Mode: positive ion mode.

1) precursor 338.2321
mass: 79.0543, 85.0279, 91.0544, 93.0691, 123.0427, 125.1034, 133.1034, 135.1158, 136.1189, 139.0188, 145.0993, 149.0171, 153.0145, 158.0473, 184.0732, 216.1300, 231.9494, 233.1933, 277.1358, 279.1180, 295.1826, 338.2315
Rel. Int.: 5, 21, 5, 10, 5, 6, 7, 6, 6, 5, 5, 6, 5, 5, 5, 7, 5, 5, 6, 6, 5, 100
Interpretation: Tentative composition C19H32NO4+. Observed at 307 s.

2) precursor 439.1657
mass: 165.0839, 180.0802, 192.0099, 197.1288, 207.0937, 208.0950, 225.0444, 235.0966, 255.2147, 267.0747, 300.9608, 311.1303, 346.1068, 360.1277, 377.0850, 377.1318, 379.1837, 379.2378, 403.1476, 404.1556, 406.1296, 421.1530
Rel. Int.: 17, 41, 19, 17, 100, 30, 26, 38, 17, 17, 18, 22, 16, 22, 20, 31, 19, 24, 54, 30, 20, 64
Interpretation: Tentative composition C22H24ClN6O2+. This scan alone may not settle the call. Observed at 288 s.

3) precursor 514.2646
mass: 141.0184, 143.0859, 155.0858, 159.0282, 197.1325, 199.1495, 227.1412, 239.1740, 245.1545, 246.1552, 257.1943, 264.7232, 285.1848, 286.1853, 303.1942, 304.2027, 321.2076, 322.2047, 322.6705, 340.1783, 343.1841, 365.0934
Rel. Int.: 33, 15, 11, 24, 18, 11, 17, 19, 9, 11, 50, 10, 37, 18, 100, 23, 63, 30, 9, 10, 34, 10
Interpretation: Ion formula C25H40NO10+; adduct and structure open. Observed at 242 s.

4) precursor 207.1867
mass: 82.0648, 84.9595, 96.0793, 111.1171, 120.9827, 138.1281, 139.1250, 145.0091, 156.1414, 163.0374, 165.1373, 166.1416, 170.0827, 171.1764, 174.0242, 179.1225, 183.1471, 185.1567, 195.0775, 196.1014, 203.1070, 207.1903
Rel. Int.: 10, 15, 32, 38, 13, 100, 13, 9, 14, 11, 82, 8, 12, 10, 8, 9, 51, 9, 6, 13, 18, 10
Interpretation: Precursor loses C5H8 to 139.1250. Fragments with one fitting formula: 138.1281 C9H16N+, 111.1171 C8H15+, 82.0648 C5H8N+. Observed at 315 s.

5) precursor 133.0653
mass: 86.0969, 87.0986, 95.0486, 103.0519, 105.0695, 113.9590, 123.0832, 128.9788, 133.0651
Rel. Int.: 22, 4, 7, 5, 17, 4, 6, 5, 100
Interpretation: Precursor loses CO to 105.0695. Fragments with one fitting formula: 105.0695 C8H9+, 86.0969 C5H12N+. Observed at 287 s.

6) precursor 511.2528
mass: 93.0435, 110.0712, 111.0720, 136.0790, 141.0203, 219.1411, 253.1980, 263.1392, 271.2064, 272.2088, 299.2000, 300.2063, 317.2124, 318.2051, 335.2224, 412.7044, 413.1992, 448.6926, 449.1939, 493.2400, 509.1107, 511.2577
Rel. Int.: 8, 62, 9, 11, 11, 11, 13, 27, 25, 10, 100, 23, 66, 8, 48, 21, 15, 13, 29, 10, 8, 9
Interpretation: Ion formula C26H39O10+; adduct and structure open. This scan alone may not settle the call. Observed at 255 s.

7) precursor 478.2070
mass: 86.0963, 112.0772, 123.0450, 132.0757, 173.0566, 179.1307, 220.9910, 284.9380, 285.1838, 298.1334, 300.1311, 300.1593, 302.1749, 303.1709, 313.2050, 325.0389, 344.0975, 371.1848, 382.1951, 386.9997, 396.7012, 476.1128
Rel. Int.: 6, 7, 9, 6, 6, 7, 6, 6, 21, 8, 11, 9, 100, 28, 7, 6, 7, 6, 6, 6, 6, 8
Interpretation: Tentative composition C24H32NO9+. Estimated probability 0.55. Observed at 288 s.
Assigned peaks: 86.0963 C5H12N+; 123.0450 C7H7O2+; 285.1838 C19H25O2+; 300.1593 C18H22NO3+; 302.1749 C18H24NO3+; 344.0975 C14H18NO9+; 371.1848 C22H27O5+

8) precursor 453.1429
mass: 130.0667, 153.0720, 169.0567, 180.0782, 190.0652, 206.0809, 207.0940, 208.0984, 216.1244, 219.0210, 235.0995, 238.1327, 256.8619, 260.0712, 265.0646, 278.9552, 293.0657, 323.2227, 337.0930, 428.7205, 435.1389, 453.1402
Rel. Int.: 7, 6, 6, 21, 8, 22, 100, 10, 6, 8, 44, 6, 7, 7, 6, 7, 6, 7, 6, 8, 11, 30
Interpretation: C22H22ClN6O3+; most likely C22H21ClN6O3 as [M+H]+. No structure assigned. This scan alone may not settle the call. Estimated probability 0.87. Observed at 266 s.
Assigned peaks: 190.0652 C14H8N+; 207.0940 C13H16Cl+; 216.1244 C11H14N5+; 219.0210 C12H8ClO2+; 235.0995 C13H16ClN2+; 260.0712 C17H10NO2+; 453.1402 C22H22ClN6O3+ precursor

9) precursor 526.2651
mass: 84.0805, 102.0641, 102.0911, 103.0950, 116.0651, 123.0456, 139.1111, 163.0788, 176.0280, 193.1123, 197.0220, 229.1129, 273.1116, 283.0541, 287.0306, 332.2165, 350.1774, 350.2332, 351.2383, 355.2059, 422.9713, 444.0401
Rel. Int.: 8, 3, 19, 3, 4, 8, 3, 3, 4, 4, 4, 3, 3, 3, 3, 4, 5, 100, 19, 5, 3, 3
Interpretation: Tentative composition C26H40NO10+. Estimated probability 0.80. Observed at 278 s.
Assigned peaks: 84.0805 C5H10N+; 102.0911 C5H12NO+; 350.2332 C20H32NO4+

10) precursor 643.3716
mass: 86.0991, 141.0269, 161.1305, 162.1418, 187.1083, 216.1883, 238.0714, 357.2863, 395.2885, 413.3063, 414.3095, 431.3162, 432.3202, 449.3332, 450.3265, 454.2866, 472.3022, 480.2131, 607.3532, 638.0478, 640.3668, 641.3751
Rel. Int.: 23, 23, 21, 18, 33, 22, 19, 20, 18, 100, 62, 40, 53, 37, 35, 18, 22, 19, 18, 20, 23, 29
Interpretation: Unknown. Observed at 328 s.

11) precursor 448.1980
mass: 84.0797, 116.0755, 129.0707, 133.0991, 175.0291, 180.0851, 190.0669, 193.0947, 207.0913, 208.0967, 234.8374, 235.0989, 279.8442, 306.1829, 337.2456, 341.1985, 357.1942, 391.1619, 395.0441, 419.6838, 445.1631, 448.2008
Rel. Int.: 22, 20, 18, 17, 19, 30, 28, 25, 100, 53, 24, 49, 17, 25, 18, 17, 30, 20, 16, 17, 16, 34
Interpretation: Ion formula C24H26N5O4+; adduct and structure open. This ion alone may not settle the call. Observed at 291 s.

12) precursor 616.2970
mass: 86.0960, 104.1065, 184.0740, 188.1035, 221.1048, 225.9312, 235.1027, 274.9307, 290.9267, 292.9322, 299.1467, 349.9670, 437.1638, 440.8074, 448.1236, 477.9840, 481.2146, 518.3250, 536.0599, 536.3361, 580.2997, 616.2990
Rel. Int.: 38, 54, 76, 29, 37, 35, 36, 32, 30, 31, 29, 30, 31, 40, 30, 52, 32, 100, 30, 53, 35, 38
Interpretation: Fragments with one fitting formula: 104.1065 C5H14NO+, 86.0960 C5H12N+. Observed at 279 s.

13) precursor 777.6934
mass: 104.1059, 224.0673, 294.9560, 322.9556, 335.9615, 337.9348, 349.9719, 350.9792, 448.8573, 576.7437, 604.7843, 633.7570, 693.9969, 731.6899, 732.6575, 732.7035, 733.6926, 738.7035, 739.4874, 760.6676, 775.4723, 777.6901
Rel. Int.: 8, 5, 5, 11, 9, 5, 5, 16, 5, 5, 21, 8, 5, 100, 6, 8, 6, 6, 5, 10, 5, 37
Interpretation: Ion formula C47H94NaO6+; adduct and structure open. This scan alone may not settle the call. Estimated probability 0.90. Observed at 318 s.
Assigned peaks: 731.6899 C46H92NaO4+ (CH2O2 lost); 777.6901 C47H94NaO6+ precursor

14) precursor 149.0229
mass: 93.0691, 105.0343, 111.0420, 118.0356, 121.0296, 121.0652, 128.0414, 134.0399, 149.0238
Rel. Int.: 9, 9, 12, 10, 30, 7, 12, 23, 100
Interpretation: Tentative composition C8H5O3+. This scan alone may not settle the call. Observed at 231 s.

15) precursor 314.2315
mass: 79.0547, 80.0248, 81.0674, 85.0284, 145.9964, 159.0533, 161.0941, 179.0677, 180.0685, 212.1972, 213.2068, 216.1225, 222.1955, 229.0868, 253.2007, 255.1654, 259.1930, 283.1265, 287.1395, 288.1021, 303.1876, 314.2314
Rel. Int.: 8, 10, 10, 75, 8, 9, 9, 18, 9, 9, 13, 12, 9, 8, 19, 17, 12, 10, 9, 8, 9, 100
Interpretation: Ion formula C17H32NO4+; adduct and structure open. This scan alone may not settle the call. Observed at 298 s.

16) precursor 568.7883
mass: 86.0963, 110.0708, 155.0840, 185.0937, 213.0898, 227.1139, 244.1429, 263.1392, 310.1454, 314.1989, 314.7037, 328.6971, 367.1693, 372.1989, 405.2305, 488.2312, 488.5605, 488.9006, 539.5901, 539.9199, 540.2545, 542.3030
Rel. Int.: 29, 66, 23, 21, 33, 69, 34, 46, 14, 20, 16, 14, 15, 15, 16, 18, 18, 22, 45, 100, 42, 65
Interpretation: Fragments with one fitting formula: 110.0708 C5H8N3+, 86.0963 C5H12N+. Observed at 215 s.

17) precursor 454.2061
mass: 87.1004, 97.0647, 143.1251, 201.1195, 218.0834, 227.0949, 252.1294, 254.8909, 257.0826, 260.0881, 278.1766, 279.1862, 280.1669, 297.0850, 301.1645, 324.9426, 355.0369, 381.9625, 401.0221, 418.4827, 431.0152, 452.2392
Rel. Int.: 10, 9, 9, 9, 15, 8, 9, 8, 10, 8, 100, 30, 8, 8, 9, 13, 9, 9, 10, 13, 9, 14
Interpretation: Tentative composition C22H32NO9+. This scan alone may not settle the call. Observed at 249 s.

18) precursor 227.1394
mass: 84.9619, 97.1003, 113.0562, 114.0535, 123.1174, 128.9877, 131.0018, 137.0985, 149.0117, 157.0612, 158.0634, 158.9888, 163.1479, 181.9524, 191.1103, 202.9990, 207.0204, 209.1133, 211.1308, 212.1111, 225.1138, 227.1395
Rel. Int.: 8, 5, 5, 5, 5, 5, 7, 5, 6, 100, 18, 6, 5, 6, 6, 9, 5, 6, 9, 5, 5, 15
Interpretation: Tentative composition C11H19N2O3+. Estimated probability 0.84. Observed at 273 s.
Assigned peaks: 97.1003 C7H13+; 123.1174 C9H15+; 157.0612 C6H9N2O3+ (C5H10 lost); 227.1395 C11H19N2O3+ precursor
Structure candidates for C11H18N2O3 [M+H]+, most likely first: pentobarbital, CCCC(C)C1(CC)C(=O)NC(=O)NC1=O (0.26); Amobarbital, CCC1(CCC(C)C)C(=O)N=C(O)NC1=O (0.10); none of these (0.64)

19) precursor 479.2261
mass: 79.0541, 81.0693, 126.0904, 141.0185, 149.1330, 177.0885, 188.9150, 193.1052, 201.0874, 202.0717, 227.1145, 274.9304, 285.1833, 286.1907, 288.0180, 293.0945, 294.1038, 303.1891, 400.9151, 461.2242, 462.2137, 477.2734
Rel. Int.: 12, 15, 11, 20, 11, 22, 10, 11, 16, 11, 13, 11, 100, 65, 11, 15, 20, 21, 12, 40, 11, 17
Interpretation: Tentative composition C25H35O9+. This scan alone may not settle the call. Observed at 284 s.

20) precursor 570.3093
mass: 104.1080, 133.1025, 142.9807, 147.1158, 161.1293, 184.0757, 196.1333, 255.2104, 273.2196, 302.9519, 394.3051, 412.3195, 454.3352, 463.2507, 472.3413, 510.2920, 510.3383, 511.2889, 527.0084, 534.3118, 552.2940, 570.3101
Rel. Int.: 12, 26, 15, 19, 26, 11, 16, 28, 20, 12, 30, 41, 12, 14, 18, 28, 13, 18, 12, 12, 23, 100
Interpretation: Tentative composition C29H48NO8S+. This scan alone may not settle the call. Observed at 280 s.

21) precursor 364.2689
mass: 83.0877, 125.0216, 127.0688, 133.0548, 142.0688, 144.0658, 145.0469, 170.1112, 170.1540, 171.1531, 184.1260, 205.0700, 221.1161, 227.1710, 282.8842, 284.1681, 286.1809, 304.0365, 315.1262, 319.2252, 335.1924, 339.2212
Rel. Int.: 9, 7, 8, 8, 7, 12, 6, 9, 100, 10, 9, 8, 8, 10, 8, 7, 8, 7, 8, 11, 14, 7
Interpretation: Fragments with one fitting formula: 170.1540 C10H20NO+, 144.0658 C6H10NO3+. Observed at 301 s.

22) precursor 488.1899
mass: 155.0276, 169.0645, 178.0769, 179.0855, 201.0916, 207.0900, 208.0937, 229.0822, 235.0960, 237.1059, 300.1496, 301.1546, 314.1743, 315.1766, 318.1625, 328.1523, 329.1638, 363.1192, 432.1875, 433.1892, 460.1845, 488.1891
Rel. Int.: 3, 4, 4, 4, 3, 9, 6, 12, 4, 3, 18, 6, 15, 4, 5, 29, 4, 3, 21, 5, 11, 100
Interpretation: C24H27N5NaO5+; most likely C24H27N5O5 as [M+Na]+. No structure assigned. Class: Carboxylic acids and derivatives. This ion alone may not settle the call. Estimated probability 0.85. Observed at 290 s.
Assigned peaks: 169.0645 C12H9O+; 178.0769 C14H10+•; 179.0855 C14H11+; 201.0916 C13H13O2+; 207.0900 C12H12N2Na+; 229.0822 C9H13N2O5+; 300.1496 C20H18N3+; 314.1743 C19H24NO3+; 329.1638 C22H21N2O+; 488.1891 C24H27N5NaO5+ precursor

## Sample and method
Source: Homo sapiens
Mass spectrometer: maXis 4G
Preparation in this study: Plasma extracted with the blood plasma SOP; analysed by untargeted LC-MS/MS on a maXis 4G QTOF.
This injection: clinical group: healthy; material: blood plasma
Data set: Nobel twin study blood plasma
Repository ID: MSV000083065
